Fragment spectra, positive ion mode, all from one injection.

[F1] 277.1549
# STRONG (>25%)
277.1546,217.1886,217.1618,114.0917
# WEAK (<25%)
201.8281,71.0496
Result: Best ion formula, uncertain: C15H21N2O3+. A better scan would help confirm this. The spectrum may be mixed. Observed at 0.3 min. Collision energy 40.

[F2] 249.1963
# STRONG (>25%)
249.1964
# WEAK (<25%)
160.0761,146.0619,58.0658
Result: Best ion formula, uncertain: C15H25N2O+. A better scan would help confirm this. The spectrum may be mixed. Observed at 0.3 min. Collision energy 40.

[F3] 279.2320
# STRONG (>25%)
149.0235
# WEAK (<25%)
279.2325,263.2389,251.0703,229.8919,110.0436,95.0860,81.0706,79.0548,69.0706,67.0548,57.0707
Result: Composition C18H31O2+; not identified further. Much of the strong signal is not assigned to this ion. The spectrum may be mixed. Observed at 0.3 min. Collision energy 40.

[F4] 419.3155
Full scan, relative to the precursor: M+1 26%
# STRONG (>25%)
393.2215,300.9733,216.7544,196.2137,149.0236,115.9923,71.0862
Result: Best ion formula, uncertain: C26H43O4+. Much of the strong signal is not assigned to this ion. Observed at 0.3 min. Collision energy 40.

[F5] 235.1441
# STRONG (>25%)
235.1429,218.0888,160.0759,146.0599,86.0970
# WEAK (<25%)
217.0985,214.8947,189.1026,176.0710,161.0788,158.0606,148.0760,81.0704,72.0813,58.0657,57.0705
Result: Tentatively CC(O)CNCCc1c[nH]c2ccc(O)cc12 (C13H18N2O2, [M+H]+). (p = 0.52) The spectrum may be mixed. Observed at 0.3 min. Collision energy 40.
Fragment ions: m/z 57.0705 C4H9+; m/z 58.0657 C3H8N+; m/z 72.0813 C4H10N+; m/z 81.0704 C6H9+; m/z 86.0970 C5H12N+; m/z 146.0599 C9H8NO+ loss of C4H11NO; m/z 148.0760 C9H10NO+ loss of C4H9NO; m/z 158.0606 C10H8NO+ loss of C3H11NO; m/z 160.0759 C10H10NO+ loss of C3H9NO; m/z 176.0710 C10H10NO2+ loss of C3H9N; m/z 189.1026 C11H13N2O+ loss of C2H6O; m/z 235.1429 precursor
Possible structures for C13H18N2O2 [M+H]+ (probability): 0.52 CC(O)CNCCc1c[nH]c2ccc(O)cc12; 0.04 CC(CO)NCCc1c[nH]c2ccc(O)cc12; 0.44 not listed

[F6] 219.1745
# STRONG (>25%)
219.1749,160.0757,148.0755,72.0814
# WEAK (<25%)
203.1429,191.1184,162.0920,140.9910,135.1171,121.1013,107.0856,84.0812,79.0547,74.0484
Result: Small ions: 135.1171 C10H15+, 121.1013 C9H13+, 107.0856 C8H11+, 79.0547 C6H7+. Formula: undetermined. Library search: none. The spectrum may be mixed. Observed at 0.3 min. Collision energy 40.

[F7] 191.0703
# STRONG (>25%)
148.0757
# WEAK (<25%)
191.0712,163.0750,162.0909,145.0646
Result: Best ion formula, uncertain: C11H11O3+. This ion alone may not settle the call. The spectrum may be mixed. Observed at 0.3 min. Collision energy 40.

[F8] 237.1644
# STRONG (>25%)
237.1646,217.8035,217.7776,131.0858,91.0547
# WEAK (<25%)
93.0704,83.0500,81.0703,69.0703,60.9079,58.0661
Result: Best ion formula, uncertain: C18H21+. A better scan would help confirm this. (p = 0.84) The spectrum may be mixed. Observed at 0.3 min. Collision energy 40.
Fragment ions: m/z 69.0703 C5H9+; m/z 81.0703 C6H9+; m/z 91.0547 C7H7+; m/z 93.0704 C7H9+; m/z 131.0858 C10H11+; m/z 237.1646 precursor

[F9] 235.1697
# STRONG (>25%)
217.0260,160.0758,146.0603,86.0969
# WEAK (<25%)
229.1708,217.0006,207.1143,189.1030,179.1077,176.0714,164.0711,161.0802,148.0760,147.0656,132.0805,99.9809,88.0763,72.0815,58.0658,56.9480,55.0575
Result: Small ions: 86.0969 C5H12N+, 72.0815 C4H10N+, 58.0658 C3H8N+. Possible markers: 86.0969 (leucine or isoleucine immonium). Formula: undetermined. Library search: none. The spectrum may be mixed. Observed at 0.3 min. Collision energy 40.

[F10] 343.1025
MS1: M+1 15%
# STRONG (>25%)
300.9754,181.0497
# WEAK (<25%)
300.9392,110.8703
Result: Best ion formula, uncertain: C15H19O9+. (p = 0.87). Observed at 0.3 min. Collision energy 40.
Fragment ions: m/z 181.0497 C9H9O4+

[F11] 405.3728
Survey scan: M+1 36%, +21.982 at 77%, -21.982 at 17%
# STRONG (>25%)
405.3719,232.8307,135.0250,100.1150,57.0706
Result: Best ion formula, uncertain: C27H49O2+. A better scan would help confirm this. Observed at 0.3 min. Collision energy 40.

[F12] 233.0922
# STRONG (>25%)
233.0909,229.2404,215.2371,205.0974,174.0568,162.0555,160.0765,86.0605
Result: Tentatively Phenobarbital, CCC1(c2ccccc2)C(=O)N=C(O)NC1=O (C12H12N2O3, [M+H]+). (p = 0.52) The spectrum may be mixed. Observed at 0.3 min. Collision energy 40.
Fragment ions: m/z 86.0605 C4H8NO+; m/z 160.0765 C10H10NO+ loss of C2H3NO2; m/z 162.0555 C9H8NO2+ loss of C3H5NO; m/z 205.0974 C11H13N2O2+ loss of CO; m/z 233.0909 precursor
Possible structures for C12H12N2O3 [M+H]+ (probability): 0.52 Phenobarbital, CCC1(c2ccccc2)C(=O)N=C(O)NC1=O; 0.06 6-(dimethylamino)-4-methyl-1H-quinoline-2,5,8-trione, Cc1cc(=O)[nH]c2c1C(=O)C(N(C)C)=CC2=O; 0.42 not listed

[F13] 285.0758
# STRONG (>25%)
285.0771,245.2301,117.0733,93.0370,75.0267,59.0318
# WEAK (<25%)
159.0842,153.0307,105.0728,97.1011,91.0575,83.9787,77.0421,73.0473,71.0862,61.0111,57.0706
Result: Small ions: 71.0862 C5H11+, 57.0706 C4H9+. Formula: undetermined. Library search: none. The spectrum may be mixed. Observed at 0.3 min. Collision energy 40.

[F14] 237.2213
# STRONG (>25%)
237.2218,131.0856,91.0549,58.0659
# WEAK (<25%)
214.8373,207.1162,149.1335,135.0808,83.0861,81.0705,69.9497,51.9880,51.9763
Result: Best ion formula, uncertain: C16H29O+. A better scan would help confirm this. The spectrum may be mixed. Observed at 0.3 min. Collision energy 40.

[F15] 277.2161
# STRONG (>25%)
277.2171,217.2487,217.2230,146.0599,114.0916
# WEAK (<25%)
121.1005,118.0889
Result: Best ion formula, uncertain: C18H29O2+. This ion alone may not settle the call. The spectrum may be mixed. Observed at 0.3 min. Collision energy 40.

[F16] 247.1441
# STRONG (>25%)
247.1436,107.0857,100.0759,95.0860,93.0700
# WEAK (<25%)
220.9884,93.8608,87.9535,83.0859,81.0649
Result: Best ion formula, uncertain: C14H19N2O2+. (p = 0.72) The spectrum may be mixed. Observed at 0.3 min. Collision energy 40.
Fragment ions: m/z 83.0859 C6H11+; m/z 93.0700 C7H9+; m/z 95.0860 C7H11+; m/z 100.0759 C5H10NO+; m/z 107.0857 C8H11+; m/z 247.1436 precursor

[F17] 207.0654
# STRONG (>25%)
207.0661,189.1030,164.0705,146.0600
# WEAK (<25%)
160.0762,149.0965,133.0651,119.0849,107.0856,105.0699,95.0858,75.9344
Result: Best ion formula, uncertain: C11H11O4+. This ion alone may not settle the call. The spectrum may be mixed. Observed at 0.3 min. Collision energy 40.

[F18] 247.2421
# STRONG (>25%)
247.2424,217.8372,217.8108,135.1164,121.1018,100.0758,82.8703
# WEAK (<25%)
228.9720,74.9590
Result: Best ion formula, uncertain: C18H31+. A better scan would help confirm this. The spectrum may be mixed. Observed at 0.3 min. Collision energy 40.

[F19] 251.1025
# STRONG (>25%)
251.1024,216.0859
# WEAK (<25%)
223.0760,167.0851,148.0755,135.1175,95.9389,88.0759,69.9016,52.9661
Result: Best ion formula, uncertain: C12H15N2O4+. This ion alone may not settle the call. Much of the strong signal is not assigned to this ion. The spectrum may be mixed. Observed at 0.3 min. Collision energy 40.

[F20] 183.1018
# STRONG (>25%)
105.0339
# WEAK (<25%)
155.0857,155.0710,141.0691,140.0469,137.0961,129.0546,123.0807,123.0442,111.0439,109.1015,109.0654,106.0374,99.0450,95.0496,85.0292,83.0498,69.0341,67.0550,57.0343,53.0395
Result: C10H15O3+; most likely C10H14O3 as [M+H]+. No structure assigned. (p = 0.75) The spectrum may be mixed. Observed at 0.3 min. Collision energy 40.
Fragment ions: m/z 53.0395 C4H5+; m/z 69.0341 C4H5O+; m/z 83.0498 C5H7O+; m/z 95.0496 C6H7O+ loss of C4H8O2; m/z 105.0339 C7H5O+ loss of C3H10O2; m/z 111.0439 C6H7O2+ loss of C4H8O; m/z 123.0442 C7H7O2+ loss of C3H8O; m/z 155.0710 C8H11O3+ loss of C2H4

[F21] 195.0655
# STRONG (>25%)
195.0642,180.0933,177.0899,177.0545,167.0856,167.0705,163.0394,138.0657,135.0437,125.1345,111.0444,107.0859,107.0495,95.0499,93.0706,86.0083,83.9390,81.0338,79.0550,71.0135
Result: C10H11O4+; most likely C10H10O4 as [M+H]+. No structure assigned. (p = 0.77) The spectrum may be mixed. Observed at 0.4 min. Collision energy 40.
Fragment ions: m/z 71.0135 C3H3O2+; m/z 79.0550 C6H7+; m/z 81.0338 C5H5O+; m/z 93.0706 C7H9+; m/z 95.0499 C6H7O+; m/z 107.0495 C7H7O+ loss of C3H4O3; m/z 107.0859 C8H11+ loss of C2O4; m/z 111.0444 C6H7O2+ loss of C4H4O2; m/z 135.0437 C8H7O2+ loss of C2H4O2; m/z 163.0394 C9H7O3+ loss of CH4O; m/z 167.0705 C9H11O3+ loss of CO; m/z 177.0545 C10H9O3+ loss of H2O; m/z 195.0642 precursor
Possible structures for C10H10O4 [M+H]+ (probability): 0.24 Methyl 2,5-dihydroxycinnamate, COC(=O)C=Cc1cc(O)ccc1O; 0.76 not listed

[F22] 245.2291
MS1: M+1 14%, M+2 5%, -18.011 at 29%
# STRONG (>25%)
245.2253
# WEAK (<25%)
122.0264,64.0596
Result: Best ion formula, uncertain: C15H31O2+. What was isolated is the M+2 isotope of that ion. Observed at 0.4 min. Collision energy 40.

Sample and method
Sample origin: Triticum aestivum
Instrument: Thermo Q Exactive HF-X Orbitrap
Method: positive polarity, C18
Strain: Zhengmai 7698
Extract: 80% methanol
Material: grain
Sample: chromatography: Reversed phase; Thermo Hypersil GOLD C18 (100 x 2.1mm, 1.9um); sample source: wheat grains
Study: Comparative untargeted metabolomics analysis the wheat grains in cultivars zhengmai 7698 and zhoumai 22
